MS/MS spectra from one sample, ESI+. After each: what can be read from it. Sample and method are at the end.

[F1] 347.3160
89.0599 100
151.0967 55 C6H15O4+
133.0862 14
87.0442 11 C4H7O2+
57.0704 6 C4H9+
71.0859 6 C5H11+
90.0633 4
152.1004 4
85.1014 4
109.1013 3
95.0858 3
69.0702 3
97.1013 3
107.0703 3
ID: Likely 2-[2-(2-tetradecoxyethoxy)ethoxy]ethanol, CCCCCCCCCCCCCCOCCOCCOCCO or a close isomer (C20H42O4, [M+H]+). Likely class: Organooxygen compounds. (p = 0.72). RT = 6.5 min.
Ranked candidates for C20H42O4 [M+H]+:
2-[2-(2-tetradecoxyethoxy)ethoxy]ethanol, CCCCCCCCCCCCCCOCCOCCOCCO, p=72%
not listed, p=28%

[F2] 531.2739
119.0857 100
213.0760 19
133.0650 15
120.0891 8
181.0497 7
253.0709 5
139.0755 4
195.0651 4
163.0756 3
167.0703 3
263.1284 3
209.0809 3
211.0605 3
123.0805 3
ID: Ranked ion formulas (unconfirmed): C25H43N2O8S+ (score 0.63, explains 100%); C33H39O6+ (score 0.29, explains 94%). Assuming C25H43N2O8S+: main product ions: 253.0709 C12H13O6+, 213.0760 C10H13O5+, 181.0497 C9H9O4+, 139.0755 C8H11O2+, 133.0650 C9H9O+, 119.0857 C9H11+. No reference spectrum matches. RT = 6.5 min

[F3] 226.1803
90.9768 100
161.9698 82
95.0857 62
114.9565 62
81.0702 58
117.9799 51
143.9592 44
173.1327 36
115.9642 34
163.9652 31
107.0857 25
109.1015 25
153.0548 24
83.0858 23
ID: The ion is C13H24NO2+. This scan alone may not settle the call. Some main peaks are unassigned, so the spectrum may be mixed. RT = 6.5 min

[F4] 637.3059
57.0704 100 C4H9+
337.0239 95 C11H15O8P2+
147.1170 94 C11H15+
83.0494 62 C5H7O+
393.0868 32 C15H23O8P2+
239.0471 24 C11H12O4P+
581.2430 19 C29H43O8P2+
525.1802 15 C25H35O8P2+
91.0544 14 C7H7+
141.0699 13 C11H9+
175.0156 12 C6H8O4P+
469.1167 10
159.0806 10 C11H11O+
582.2480 10
ID: Ion formula probably C33H51O8P2+. (p = 0.66). RT = 6.5 min.
Ranked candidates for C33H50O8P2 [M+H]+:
CC(C)(C)c1ccc(OP2(=O)OCC3(CO2)COP(=O)(Oc2ccc(C(C)(C)C)cc2C(C)(C)C)OC3)c(C(C)(C)C)c1, p=49%
not listed, p=51%

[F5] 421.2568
421.2563 100 precursor
127.1119 47 C8H15O+
153.0548 39 C8H9O3+
171.0654 19 C8H11O4+
171.1381 16 C10H19O2+
57.0704 10 C4H9+
127.0391 10 C6H7O3+
309.1310 10 C14H22NaO6+
99.0442 8 C5H7O2+
71.0859 8 C5H11+
83.0493 7 C5H7O+
57.0340 7 C3H5O+
154.0580 5
125.0599 4 C7H9O2+
ID: Ion C22H38NaO6+, likely [M+Na]+ of C22H38O6; structure open. This scan alone may not settle the call. (p = 0.72). RT = 6.6 min

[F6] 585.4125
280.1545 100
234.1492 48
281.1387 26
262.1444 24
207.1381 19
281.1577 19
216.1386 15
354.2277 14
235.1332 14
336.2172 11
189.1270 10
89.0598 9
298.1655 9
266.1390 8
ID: By mass alone: 89.0598 C4H9O2+. Ranked ion formulas (unconfirmed): C31H57N2O8+ (score 0.13, explains 87%). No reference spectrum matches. RT = 6.6 min

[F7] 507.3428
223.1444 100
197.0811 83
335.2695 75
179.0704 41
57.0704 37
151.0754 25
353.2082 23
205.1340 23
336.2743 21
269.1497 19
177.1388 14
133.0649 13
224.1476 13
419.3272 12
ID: By mass alone: 57.0704 C4H9+. Ranked ion formulas (unconfirmed): C28H47N2O6+ (score 0.43, explains 96%). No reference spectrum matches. RT = 6.6 min

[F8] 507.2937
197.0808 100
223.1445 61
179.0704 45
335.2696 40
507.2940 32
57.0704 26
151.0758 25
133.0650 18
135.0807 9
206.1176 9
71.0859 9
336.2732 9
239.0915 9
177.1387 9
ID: By mass alone: 151.0758 C9H11O2+, 135.0807 C9H11O+, 71.0859 C5H11+. No confident formula. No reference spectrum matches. RT = 6.6 min

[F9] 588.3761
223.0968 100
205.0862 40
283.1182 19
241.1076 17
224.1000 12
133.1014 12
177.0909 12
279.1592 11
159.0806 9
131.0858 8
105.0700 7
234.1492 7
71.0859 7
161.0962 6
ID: By mass alone: 133.1014 C10H13+, 131.0858 C10H11+, 105.0700 C8H9+, 71.0859 C5H11+. Ranked ion formulas (unconfirmed): C30H54NO10+ (score 0.11, explains 95%). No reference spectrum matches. RT = 6.6 min

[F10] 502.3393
197.0810 100 C10H13O4+
179.0704 38 C10H11O3+
253.1438 22 C14H21O4+
161.0600 15 C10H9O2+
135.0807 14 C9H11O+
151.0756 13 C9H11O2+
239.0915 12 C12H15O5+
198.0844 10
133.0649 8 C9H9O+
97.0286 6 C5H5O2+
236.1283 6 C13H18NO3+
107.0856 6 C8H11+
313.1654 4 C16H25O6+
237.1317 4
ID: Ion formula probably C26H48NO8+. (p = 0.56). RT = 6.6 min

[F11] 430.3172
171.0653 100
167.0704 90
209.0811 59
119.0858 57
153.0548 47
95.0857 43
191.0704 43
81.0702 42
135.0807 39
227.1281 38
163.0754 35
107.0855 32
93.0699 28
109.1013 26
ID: By mass alone: 171.0653 C8H11O4+, 167.0704 C9H11O3+, 153.0548 C8H9O3+, 135.0807 C9H11O+, 119.0858 C9H11+, 109.1013 C8H13+, 107.0855 C8H11+, 95.0857 C7H11+, 93.0699 C7H9+, 81.0702 C6H9+. No confident formula. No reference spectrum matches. RT = 6.6 min

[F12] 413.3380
210.1127 100 C11H16NO3+
228.1234 44 C11H18NO4+
182.1178 34 C10H16NO2+
136.1123 31 C9H14N+
164.1073 19 C10H14NO+
150.0916 16 C9H12NO+
155.1069 14 C9H15O2+
266.1755 13
71.0859 13 C5H11+
211.1162 12
57.0704 11 C4H9+
109.1013 9 C8H13+
137.0964 8 C9H13O+
168.1021 7 C9H14NO2+
ID: Ion formula probably C23H45N2O4+. (p = 0.78). RT = 6.7 min

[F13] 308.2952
72.0447 100 C3H6NO+
308.2951 91 precursor
114.0915 22 C6H12NO+
128.1072 21 C7H14NO+
69.0703 20 C5H9+
95.0856 16 C7H11+
142.1229 15 C8H16NO+
83.0858 15 C6H11+
81.0701 14 C6H9+
156.1385 13 C9H18NO+
55.0548 12 C4H7+
90.9768 11
109.1014 10 C8H13+
97.1013 10 C7H13+
ID: A weak lead: FA 18:2 amide of dimethylamine, C20H37NO, [M+H]+. (p = 0.61). RT = 6.7 min

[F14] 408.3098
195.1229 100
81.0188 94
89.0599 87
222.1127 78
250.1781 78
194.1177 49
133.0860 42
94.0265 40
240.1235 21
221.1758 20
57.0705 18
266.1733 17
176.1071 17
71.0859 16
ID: By mass alone: 133.0860 C6H13O3+, 89.0599 C4H9O2+, 71.0859 C5H11+. Possible markers: 133.0860 (polyethylene glycol unit), 89.0599 (polyethylene glycol unit). No confident formula. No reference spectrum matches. RT = 6.7 min

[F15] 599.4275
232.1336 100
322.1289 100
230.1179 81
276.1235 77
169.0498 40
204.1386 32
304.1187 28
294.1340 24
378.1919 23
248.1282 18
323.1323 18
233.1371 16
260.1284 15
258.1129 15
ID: By mass alone: 169.0498 C8H9O4+. No confident formula. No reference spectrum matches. RT = 6.7 min

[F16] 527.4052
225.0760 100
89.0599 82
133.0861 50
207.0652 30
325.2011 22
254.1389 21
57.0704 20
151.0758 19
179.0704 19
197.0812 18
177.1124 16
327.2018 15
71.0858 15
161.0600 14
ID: By mass alone: 151.0758 C9H11O2+, 133.0861 C6H13O3+, 89.0599 C4H9O2+, 71.0858 C5H11+, 57.0704 C4H9+. Possible markers: 133.0861 (polyethylene glycol unit), 89.0599 (polyethylene glycol unit). No confident formula. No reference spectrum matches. RT = 6.7 min

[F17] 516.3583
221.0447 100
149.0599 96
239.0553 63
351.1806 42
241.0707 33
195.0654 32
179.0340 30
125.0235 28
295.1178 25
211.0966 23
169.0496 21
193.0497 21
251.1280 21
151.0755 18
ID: By mass alone: 169.0496 C8H9O4+, 151.0755 C9H11O2+, 125.0235 C6H5O3+. No confident formula. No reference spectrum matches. RT = 6.7 min

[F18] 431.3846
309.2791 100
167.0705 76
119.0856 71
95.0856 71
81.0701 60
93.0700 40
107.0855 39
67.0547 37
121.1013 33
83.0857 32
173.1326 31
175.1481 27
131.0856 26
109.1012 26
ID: Ranked ion formulas (unconfirmed): C24H51N2O4+ (score 0.61, explains 88%). Top candidate: [M+NH4]+ of C24H47NO4. Assuming C24H51N2O4+: assigned ions: 175.1481 C13H19+, 173.1326 C13H17+, 167.0705 C9H11O3+, 131.0856 C10H11+, 121.1013 C9H13+, 119.0856 C9H11+, 109.1012 C8H13+, 107.0855 C8H11+, 95.0856 C7H11+, 93.0700 C7H9+, 83.0857 C6H11+, 81.0701 C6H9+, 67.0547 C5H7+. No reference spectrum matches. RT = 6.7 min

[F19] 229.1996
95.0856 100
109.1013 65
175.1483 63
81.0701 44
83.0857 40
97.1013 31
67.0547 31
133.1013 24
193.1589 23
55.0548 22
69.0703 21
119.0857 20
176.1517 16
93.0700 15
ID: The ion is C13H26NO2+. The selected precursor is its M+1 isotope peak. (p = 0.98). RT = 6.7 min

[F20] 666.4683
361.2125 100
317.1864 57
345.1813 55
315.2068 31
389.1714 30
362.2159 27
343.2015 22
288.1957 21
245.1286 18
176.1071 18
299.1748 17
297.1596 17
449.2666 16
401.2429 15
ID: No confident formula. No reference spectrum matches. RT = 6.7 min

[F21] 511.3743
266.1390 100 C14H20NO4+
248.1284 99 C14H18NO3+
202.1228 43 C13H16NO+
322.2016 23 C18H28NO4+
220.1335 18 C13H18NO2+
267.1424 15
249.1318 14
175.1119 13 C12H15O+
230.1178 11 C14H16NO2+
174.1279 6 C12H16N+
203.1262 6
221.1176 5 C13H17O3+
147.1170 5 C11H15+
323.2050 4
ID: Ion formula probably C28H51N2O6+. Another ion of the same compound would help confirm this. (p = 0.89). RT = 6.7 min

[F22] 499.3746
254.1390 100 C13H20NO4+
236.1284 85 C13H18NO3+
237.1125 42 C13H17O4+
190.1228 32 C12H16NO+
208.1334 22 C12H18NO2+
310.2015 16 C17H28NO4+
221.0448 12 C11H9O5+
255.1425 12
237.1312 11
209.1176 11 C12H17O3+
149.0599 10 C9H9O2+
57.0704 10 C4H9+
71.0859 10 C5H11+
163.1118 9 C11H15O+
ID: Ion formula probably C27H51N2O6+. (p = 0.61). RT = 6.7 min

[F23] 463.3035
463.3032 100 precursor
351.1781 14 C17H28NaO6+
191.0857 12 C15H11+
191.1067 8 C12H15O2+
250.1439 7
192.0889 6
57.0704 5 C4H9+
149.0966 5 C10H13O+
306.2070 5
71.0859 5 C5H11+
232.1335 5
395.2764 4 C21H40NaO5+
81.0700 3 C6H9+
278.1385 3
ID: Ion formula probably C25H44NaO6+. (p = 0.50). RT = 6.7 min

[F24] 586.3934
281.1386 100 C15H21O5+
235.1331 60 C14H19O3+
263.1279 43 C15H19O4+
264.1224 32 C14H18NO4+
337.2010 17
236.1270 16 C11H19NNaO3+
292.1906 13 C17H26NO3+
282.1418 13
217.1225 11 C14H17O2+
218.1175 11 C13H16NO2+
265.1268 10
308.1133 9
71.0858 7 C5H11+
57.0704 7 C4H9+
ID: Ion formula probably C29H57NNaO9+. Another ion of the same compound would help confirm this. (p = 0.50). RT = 6.8 min

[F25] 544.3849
225.0760 100 C11H13O5+
207.0654 24 C11H11O4+
179.0704 16 C10H11O3+
161.0599 15 C10H9O2+
226.0793 12
243.0866 10 C11H15O6+
189.0548 9 C11H9O3+
197.0809 8 C10H13O4+
133.0650 7 C9H9O+
151.0755 6 C9H11O2+
71.0859 4 C5H11+
208.0688 3
57.0704 3
ID: Ion C29H54NO8+, likely [M+NH4]+ of C29H50O8; structure open. This scan alone may not settle the call. (p = 0.89). RT = 6.8 min

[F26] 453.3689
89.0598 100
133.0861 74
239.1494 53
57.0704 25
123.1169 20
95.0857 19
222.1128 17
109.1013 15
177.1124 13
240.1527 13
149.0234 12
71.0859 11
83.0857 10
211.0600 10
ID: By mass alone: 133.0861 C6H13O3+, 123.1169 C9H15+, 109.1013 C8H13+, 95.0857 C7H11+, 89.0598 C4H9O2+, 83.0857 C6H11+, 71.0859 C5H11+, 57.0704 C4H9+. Possible markers: 133.0861 (polyethylene glycol unit), 89.0598 (polyethylene glycol unit). No confident formula. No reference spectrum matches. RT = 6.8 min

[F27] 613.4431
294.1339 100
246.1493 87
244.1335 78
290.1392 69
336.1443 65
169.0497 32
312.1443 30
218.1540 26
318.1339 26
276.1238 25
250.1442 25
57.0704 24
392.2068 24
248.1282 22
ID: Ranked ion formulas (unconfirmed): C33H61N2O8+ (score 0.68, explains 92%). Assuming C33H61N2O8+: main product ions: 336.1443 C17H22NO6+, 318.1339 C17H20NO5+, 312.1443 C15H22NO6+, 294.1339 C15H20NO5+, 290.1392 C16H20NO4+, 276.1238 C15H18NO4+, 250.1442 C14H20NO3+, 248.1282 C14H18NO3+, 246.1493 C15H20NO2+, 244.1335 C15H18NO2+, 218.1540 C14H20NO+, 169.0497 C8H9O4+, 57.0704 C4H9+. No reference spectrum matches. RT = 6.8 min

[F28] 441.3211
181.0497 100 C9H9O4+
109.0650 72 C7H9O+
237.1124 22 C13H17O4+
71.0859 20 C5H11+
57.0704 18 C4H9+
209.1174 16 C12H17O3+
199.0602 16 C9H11O5+
182.0529 12
153.0547 11 C8H9O3+
155.0703 6 C8H11O3+
81.0701 6 C6H9+
137.0599 5 C8H9O2+
79.0545 5 C6H7+
238.1154 5
ID: Ion formula probably C25H45O6+. (p = 0.59). RT = 6.8 min.
Ranked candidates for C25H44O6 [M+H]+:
3,4-bis(2-ethylhexoxycarbonyl)cyclohexane-1-carboxylic acid, CCCCC(CC)COC(=O)C1CCC(C(=O)O)CC1C(=O)OCC(CC)CCCC, p=9%
3,5-bis(2-ethylhexoxycarbonyl)cyclohexane-1-carboxylic acid, CCCCC(CC)COC(=O)C1CC(C(=O)O)CC(C(=O)OCC(CC)CCCC)C1, p=5%
2,5-bis(2-ethylhexoxycarbonyl)cyclohexane-1-carboxylic acid, CCCCC(CC)COC(=O)C1CCC(C(=O)OCC(CC)CCCC)C(C(=O)O)C1, p=5%
CC(C)CCCCCOC(=O)C1CCC(C(=O)O)CC1C(=O)OCCCCCC(C)C, p=4%
3,4-bis(octoxycarbonyl)cyclohexane-1-carboxylic acid, CCCCCCCCOC(=O)C1CCC(C(=O)O)CC1C(=O)OCCCCCCCC, p=3%
not listed, p=74%

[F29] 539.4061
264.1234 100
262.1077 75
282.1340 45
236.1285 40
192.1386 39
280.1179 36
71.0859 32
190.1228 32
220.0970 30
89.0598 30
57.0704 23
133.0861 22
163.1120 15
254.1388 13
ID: Ranked ion formulas (unconfirmed): C30H55N2O6+ (score 0.79, explains 95%). Assuming C30H55N2O6+: assigned ions: 282.1340 C14H20NO5+, 280.1179 C14H18NO5+, 264.1234 C14H18NO4+, 262.1077 C14H16NO4+, 254.1388 C13H20NO4+, 236.1285 C13H18NO3+, 220.0970 C12H14NO3+, 192.1386 C12H18NO+, 190.1228 C12H16NO+, 163.1120 C11H15O+, 71.0859 C5H11+, 57.0704 C4H9+. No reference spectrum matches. RT = 6.8 min

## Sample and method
Source: Mus musculus
Acquired on: Q Exactive
Method: C18 positive mode DDA Q Exactive
Data set: Maternal Infant Mouse Antibiotics
